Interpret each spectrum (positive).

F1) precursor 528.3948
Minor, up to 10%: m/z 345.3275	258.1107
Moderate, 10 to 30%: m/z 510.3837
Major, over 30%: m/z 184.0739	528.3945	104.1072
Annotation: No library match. No confident formula. Precursor loses H2O to 510.3837. Low-mass fragments fit 104.1072 C5H14NO+. Possible markers: 104.1072 (choline). Retention time: 8.0 min.

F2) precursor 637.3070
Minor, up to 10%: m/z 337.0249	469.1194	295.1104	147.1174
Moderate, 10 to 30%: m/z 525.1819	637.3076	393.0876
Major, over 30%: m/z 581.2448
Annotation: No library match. Candidate ion formulas, none certain: C29H49O15+ 0.73. Top candidate: [M+H]+ of C29H48O15. Assuming C29H49O15+: assigned ions: 581.2448 C25H41O15+, 525.1819 C21H33O15+, 393.0876 C11H21O15+, 337.0249 C7H13O15+. Precursor loses C4H8 to 581.2448. Retention time: 8.0 min.

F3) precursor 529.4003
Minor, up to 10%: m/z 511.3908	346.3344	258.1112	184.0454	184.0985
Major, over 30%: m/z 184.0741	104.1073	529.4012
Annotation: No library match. Candidate ion formulas, none certain: C32H53N2O4+ 0.80. Top candidate: [M+H]+ of C32H52N2O4. Assuming C32H53N2O4+: fragment formulas: 511.3908 C32H51N2O3+, 104.1073 C5H14NO+. Retention time: 8.2 min.

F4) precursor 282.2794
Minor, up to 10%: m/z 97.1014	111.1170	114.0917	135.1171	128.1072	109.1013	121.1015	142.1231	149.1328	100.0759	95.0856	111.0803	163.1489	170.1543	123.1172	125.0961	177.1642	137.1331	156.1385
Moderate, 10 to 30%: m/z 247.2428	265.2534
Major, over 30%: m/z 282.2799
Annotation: A weak lead: FA 18:1 amide, C18H35NO, [M+H]+. Retention time: 8.3 min.
Peak formulas, by exact mass: 95.0856 C7H11+ loss of C11H25NO; 97.1014 C7H13+ loss of C11H23NO; 100.0759 C5H10NO+ loss of C13H26; 109.1013 C8H13+ loss of C10H23NO; 111.0803 C7H11O+ loss of C11H25N; 111.1170 C8H15+ loss of C10H21NO; 114.0917 C6H12NO+ loss of C12H24; 121.1015 C9H13+ loss of C9H23NO; 123.1172 C9H15+ loss of C9H21NO; 125.0961 C8H13O+ loss of C10H23N; 128.1072 C7H14NO+ loss of C11H22; 135.1171 C10H15+ loss of C8H21NO; 137.1331 C10H17+ loss of C8H19NO; 142.1231 C8H16NO+ loss of C10H20; 149.1328 C11H17+ loss of C7H19NO; 156.1385 C9H18NO+ loss of C9H18; 170.1543 C10H20NO+ loss of C8H16; 247.2428 C18H31+ loss of H2O + NH3; 265.2534 C18H33O+ loss of NH3; 282.2799 C18H36NO+ (precursor)

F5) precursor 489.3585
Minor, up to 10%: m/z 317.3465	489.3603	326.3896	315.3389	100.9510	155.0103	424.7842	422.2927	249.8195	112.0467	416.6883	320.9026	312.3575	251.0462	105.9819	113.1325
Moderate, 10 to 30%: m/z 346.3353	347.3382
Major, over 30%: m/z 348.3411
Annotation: The ion is C30H49O5+. A better scan would help confirm this. Retention time: 8.3 min.

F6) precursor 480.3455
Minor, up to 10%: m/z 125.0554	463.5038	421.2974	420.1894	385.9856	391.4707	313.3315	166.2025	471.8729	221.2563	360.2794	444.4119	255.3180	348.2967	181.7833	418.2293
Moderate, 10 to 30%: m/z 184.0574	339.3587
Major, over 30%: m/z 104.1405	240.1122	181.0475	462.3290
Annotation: Best ion formula, uncertain: C24H51NO6P+. A better scan would help confirm this. Retention time: 8.3 min.

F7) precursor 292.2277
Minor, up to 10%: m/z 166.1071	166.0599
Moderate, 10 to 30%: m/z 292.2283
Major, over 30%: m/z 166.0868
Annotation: Ion C18H30NO2+, likely [M+H]+ of C18H29NO2; structure open. A better scan would help confirm this. Retention time: 8.3 min.
Peak formulas, by exact mass: 166.0868 C9H12NO2+ loss of C9H18; 292.2283 C18H30NO2+ (precursor)

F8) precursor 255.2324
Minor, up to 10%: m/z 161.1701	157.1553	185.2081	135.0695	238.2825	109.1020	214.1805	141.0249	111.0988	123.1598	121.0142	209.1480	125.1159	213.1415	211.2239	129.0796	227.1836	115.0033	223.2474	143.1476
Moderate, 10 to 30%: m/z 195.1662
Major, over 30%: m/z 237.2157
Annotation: Best ion formula, uncertain: C16H31O2+. Some main peaks are unassigned, so the spectrum may be mixed. Retention time: 8.4 min.

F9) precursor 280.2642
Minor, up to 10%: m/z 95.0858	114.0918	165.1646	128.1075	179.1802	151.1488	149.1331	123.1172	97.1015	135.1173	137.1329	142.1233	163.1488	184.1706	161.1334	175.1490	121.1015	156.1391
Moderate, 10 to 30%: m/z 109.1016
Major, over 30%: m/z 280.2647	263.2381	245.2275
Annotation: Probably FA 18:2 amide, C18H33NO, as [M+H]+. Retention time: 8.4 min.
Peak formulas, by exact mass: 95.0858 C7H11+ loss of C11H23NO; 97.1015 C7H13+ loss of C11H21NO; 109.1016 C8H13+ loss of C10H21NO; 114.0918 C6H12NO+ loss of C12H22; 121.1015 C9H13+ loss of C9H21NO; 123.1172 C9H15+ loss of C9H19NO; 128.1075 C7H14NO+ loss of C11H20; 135.1173 C10H15+ loss of C8H19NO; 137.1329 C10H17+ loss of C8H17NO; 142.1233 C8H16NO+ loss of C10H18; 149.1331 C11H17+ loss of C7H17NO; 151.1488 C11H19+ loss of C7H15NO; 156.1391 C9H18NO+ loss of C9H16; 163.1488 C12H19+ loss of C6H15NO; 165.1646 C12H21+ loss of C6H13NO; 179.1802 C13H23+ loss of C5H11NO; 184.1706 C11H22NO+ loss of C7H12; 245.2275 C18H29+ loss of H2O + NH3; 263.2381 C18H31O+ loss of NH3; 280.2647 C18H34NO+ (precursor)

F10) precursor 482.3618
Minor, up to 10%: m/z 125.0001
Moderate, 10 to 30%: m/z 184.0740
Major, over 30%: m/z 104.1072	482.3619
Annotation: Probably LPC O-16:0, C24H52NO6P, as [M+H]+. Retention time: 8.4 min.
Peak formulas, by exact mass: 104.1072 C5H14NO+; 184.0740 C5H15NO4P+; 482.3619 C24H53NO6P+ (precursor)

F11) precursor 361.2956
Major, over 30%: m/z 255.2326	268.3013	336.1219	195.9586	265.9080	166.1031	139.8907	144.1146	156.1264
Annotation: Best ion formula, uncertain: C20H41O5+. Retention time: 8.5 min.

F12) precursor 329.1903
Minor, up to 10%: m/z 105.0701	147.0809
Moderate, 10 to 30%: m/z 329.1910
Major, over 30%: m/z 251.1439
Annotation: Best ion formula, uncertain: C24H25O+. Retention time: 8.6 min.
Peak formulas, by exact mass: 105.0701 C8H9+; 251.1439 C18H19O+ loss of C6H6; 329.1910 C24H25O+ (precursor)

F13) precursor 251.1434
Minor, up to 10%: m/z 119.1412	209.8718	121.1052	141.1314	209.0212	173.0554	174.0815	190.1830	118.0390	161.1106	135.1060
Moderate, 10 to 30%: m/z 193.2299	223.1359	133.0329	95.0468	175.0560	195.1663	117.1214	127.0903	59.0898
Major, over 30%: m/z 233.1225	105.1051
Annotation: The ion is C18H19O+. A better scan would help confirm this. Some main peaks are unassigned, so the spectrum may be mixed. Retention time: 8.6 min.

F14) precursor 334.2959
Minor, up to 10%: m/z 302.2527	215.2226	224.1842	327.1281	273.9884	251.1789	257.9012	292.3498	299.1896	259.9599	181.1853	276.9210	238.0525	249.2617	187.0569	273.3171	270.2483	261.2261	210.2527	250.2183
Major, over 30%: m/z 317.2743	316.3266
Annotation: Best ion formula, uncertain: C18H40NO4+. Another ion of the same compound would help confirm this. Retention time: 8.7 min.

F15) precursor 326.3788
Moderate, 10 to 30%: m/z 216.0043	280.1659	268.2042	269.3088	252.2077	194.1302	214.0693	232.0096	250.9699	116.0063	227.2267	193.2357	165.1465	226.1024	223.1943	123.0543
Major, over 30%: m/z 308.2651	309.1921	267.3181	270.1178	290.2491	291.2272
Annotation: Best ion formula, uncertain: C22H48N+. Some main peaks are unassigned, so the spectrum may be mixed. Retention time: 8.7 min.

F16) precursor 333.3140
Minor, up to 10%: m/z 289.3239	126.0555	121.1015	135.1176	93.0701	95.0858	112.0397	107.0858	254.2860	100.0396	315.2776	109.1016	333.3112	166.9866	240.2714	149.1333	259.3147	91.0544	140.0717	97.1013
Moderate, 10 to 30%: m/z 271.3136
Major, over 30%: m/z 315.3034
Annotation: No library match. Candidate ion formulas, none certain: C21H42NaO+ 0.15. Precursor loses H2O to 315.3034. Low-mass fragments fit 126.0555 C6H8NO2+. Retention time: 8.8 min.

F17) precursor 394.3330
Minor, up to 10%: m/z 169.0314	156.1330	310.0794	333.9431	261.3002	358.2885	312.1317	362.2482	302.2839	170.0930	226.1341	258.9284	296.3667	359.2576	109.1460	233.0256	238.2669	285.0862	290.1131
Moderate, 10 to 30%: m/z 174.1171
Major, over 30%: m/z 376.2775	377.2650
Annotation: The ion is C24H44NO3+. A better scan would help confirm this. Some main peaks are unassigned, so the spectrum may be mixed. Retention time: 8.8 min.

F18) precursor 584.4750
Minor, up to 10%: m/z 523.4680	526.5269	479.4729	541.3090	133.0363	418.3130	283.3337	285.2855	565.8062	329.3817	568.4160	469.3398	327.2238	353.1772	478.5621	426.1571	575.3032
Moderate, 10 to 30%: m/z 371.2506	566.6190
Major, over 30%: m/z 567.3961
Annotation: The ion is C30H66NO9+. A better scan would help confirm this. Some main peaks are unassigned, so the spectrum may be mixed. Retention time: 8.8 min.

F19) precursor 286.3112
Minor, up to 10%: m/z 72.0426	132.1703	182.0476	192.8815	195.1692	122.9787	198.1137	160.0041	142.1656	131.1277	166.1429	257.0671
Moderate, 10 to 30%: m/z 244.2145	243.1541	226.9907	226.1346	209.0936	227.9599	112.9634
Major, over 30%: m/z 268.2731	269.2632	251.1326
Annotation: Best ion formula, uncertain: C18H40NO+. Some main peaks are unassigned, so the spectrum may be mixed. Retention time: 8.9 min.

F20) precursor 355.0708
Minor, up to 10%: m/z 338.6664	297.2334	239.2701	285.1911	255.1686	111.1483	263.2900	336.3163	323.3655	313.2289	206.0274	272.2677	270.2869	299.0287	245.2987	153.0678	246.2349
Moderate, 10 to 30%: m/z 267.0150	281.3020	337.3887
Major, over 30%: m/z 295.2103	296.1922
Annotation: Reads as siloxane background ion. A better scan would help confirm this. Retention time: 8.9 min.

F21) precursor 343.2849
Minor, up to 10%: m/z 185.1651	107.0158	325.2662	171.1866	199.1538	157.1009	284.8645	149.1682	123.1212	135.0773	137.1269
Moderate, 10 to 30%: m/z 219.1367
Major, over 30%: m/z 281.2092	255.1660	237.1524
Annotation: The ion is C20H39O4+. A better scan would help confirm this. Some main peaks are unassigned, so the spectrum may be mixed. Retention time: 8.9 min.

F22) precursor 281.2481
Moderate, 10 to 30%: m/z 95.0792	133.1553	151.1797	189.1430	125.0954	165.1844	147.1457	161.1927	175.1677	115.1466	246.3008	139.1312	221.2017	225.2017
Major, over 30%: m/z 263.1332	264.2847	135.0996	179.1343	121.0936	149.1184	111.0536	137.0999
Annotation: Best ion formula, uncertain: C18H33O2+. Some main peaks are unassigned, so the spectrum may be mixed. Retention time: 8.9 min.

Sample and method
Species: Homo sapiens
MS platform: LTQ Orbitrap Velos
This injection: strain: HEK293T-ACE2; material: cells; treatment: SARS-CoV-2 infection (USA-WA1/2020)
Dataset: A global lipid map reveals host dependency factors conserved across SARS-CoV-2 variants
Tags: SARS-CoV-2, coronavirus, COVID-19, lipidomics, triacylglycerol, lipid droplets
Repository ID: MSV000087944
